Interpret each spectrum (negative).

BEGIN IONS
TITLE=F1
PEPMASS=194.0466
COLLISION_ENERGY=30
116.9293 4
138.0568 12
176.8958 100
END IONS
Ion formula probably C9H8NO4-. A better scan would help confirm this. Much of the strong signal is not assigned to this ion. Observed at 2.9 min.

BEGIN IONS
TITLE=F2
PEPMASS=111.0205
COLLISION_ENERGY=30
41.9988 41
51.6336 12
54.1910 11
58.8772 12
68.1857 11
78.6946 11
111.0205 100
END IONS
Ion formula C4H3N2O2-; adduct and structure open. A better scan would help confirm this. Observed at 2.9 min.

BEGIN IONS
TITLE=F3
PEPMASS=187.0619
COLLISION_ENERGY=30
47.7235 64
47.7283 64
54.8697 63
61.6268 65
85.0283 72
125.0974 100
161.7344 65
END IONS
Ion formula probably C8H11O5-. A better scan would help confirm this. Much of the strong signal is not assigned to this ion. Observed at 2.9 min.

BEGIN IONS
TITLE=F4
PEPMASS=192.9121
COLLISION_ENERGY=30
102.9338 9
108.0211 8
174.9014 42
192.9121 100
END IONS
Reads as inorganic or metal-containing ion. A better scan would help confirm this. Observed at 2.9 min.

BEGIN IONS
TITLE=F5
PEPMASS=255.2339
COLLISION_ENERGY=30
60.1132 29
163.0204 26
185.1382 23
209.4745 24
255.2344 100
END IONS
Ion formula probably C16H31O2-. A better scan would help confirm this. Much of the strong signal is not assigned to this ion. The spectrum may be mixed. Observed at 2.9 min.

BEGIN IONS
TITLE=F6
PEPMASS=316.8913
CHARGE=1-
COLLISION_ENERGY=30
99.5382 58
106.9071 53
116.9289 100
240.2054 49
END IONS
Reads as inorganic or metal-containing ion. A better scan would help confirm this. Observed at 2.9 min.

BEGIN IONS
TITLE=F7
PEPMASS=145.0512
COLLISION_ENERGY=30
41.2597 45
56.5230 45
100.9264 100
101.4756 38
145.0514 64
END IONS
Ion formula C6H9O4-; adduct and structure open. A better scan would help confirm this. Much of the strong signal is not assigned to this ion. Observed at 2.9 min.

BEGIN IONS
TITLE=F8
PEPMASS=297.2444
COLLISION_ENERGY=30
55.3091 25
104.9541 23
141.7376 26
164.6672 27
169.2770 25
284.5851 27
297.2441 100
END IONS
Ion formula probably C18H33O3-. A better scan would help confirm this. Much of the strong signal is not assigned to this ion. Observed at 2.9 min.

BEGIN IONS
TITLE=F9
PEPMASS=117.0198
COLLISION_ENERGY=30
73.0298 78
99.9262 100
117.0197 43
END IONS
Likely Succinic acid, O=C(O)CCC(=O)O (C4H6O4, [M-H]-). The spectrum may be mixed. Observed at 2.9 min.

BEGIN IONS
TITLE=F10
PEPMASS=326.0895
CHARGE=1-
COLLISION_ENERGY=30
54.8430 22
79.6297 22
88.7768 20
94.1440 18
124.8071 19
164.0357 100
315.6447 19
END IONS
Ion formula probably C14H16NO8-. A better scan would help confirm this. Much of the strong signal is not assigned to this ion. Observed at 2.9 min.

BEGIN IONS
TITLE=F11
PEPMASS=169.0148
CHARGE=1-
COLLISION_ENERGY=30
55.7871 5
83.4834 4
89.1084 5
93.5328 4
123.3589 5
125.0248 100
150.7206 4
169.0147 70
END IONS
Ion formula C7H5O5-; adduct and structure open. A better scan would help confirm this. Observed at 2.9 min.
Annotated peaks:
- 125.0248 C6H5O3- (CO2 lost)
- 169.0147 C7H5O5- (precursor)

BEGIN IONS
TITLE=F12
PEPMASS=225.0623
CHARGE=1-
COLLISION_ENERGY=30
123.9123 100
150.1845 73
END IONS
Ion formula C7H13O8-; adduct and structure open. A better scan would help confirm this. Much of the strong signal is not assigned to this ion. Observed at 2.9 min.

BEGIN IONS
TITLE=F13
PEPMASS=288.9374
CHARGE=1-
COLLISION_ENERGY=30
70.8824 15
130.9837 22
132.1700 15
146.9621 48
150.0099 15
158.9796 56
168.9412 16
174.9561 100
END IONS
Reads as inorganic or metal-containing ion. Observed at 2.9 min.

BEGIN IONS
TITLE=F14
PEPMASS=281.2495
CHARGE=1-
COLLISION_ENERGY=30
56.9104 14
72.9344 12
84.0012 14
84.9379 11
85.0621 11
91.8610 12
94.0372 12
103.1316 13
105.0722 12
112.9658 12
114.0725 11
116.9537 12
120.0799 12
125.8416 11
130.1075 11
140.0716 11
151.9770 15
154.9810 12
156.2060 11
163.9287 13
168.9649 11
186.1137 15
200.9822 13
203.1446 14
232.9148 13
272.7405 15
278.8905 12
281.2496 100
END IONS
Ion formula probably C18H33O2-. Much of the strong signal is not assigned to this ion. Observed at 2.9 min.

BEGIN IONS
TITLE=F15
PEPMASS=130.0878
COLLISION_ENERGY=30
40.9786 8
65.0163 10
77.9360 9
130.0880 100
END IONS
Ion formula C6H12NO2-; adduct and structure open. Observed at 2.9 min.

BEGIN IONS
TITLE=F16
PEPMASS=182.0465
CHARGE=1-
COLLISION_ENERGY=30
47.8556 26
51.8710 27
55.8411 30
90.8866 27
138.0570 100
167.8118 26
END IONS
Likely formula C8H9NO4 ([M-H]-, ion C8H8NO4-). Much of the strong signal is not assigned to this ion. Observed at 2.9 min.

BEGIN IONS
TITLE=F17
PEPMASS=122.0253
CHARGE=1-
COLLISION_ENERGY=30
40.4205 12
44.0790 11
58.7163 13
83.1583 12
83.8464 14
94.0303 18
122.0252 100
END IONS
Ion formula C6H4NO2-; adduct and structure open. A better scan would help confirm this. Observed at 2.9 min.

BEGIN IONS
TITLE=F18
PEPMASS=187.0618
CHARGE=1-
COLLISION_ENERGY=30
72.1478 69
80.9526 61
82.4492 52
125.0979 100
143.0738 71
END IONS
Likely formula C8H12O5 ([M-H]-, ion C8H11O5-). Much of the strong signal is not assigned to this ion. Observed at 2.9 min.

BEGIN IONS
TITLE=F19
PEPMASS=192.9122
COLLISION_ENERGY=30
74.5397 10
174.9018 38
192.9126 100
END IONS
Reads as inorganic or metal-containing ion. A better scan would help confirm this. Observed at 3.0 min.

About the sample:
Acquired on: Thermo Orbitrap Exploris 120
Study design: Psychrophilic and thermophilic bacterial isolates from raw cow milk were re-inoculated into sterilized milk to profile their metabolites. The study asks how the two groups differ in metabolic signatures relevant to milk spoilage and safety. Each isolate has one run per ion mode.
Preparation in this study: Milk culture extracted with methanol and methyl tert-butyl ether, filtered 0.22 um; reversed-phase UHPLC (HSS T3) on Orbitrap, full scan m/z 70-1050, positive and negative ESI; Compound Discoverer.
Strain: isolate DR1
Treatment: thermophilic isolate inoculated, 55 C for 48 hours
Group: thermophile
Method: negative ion mode
Material: sterilized milk culture
Dataset: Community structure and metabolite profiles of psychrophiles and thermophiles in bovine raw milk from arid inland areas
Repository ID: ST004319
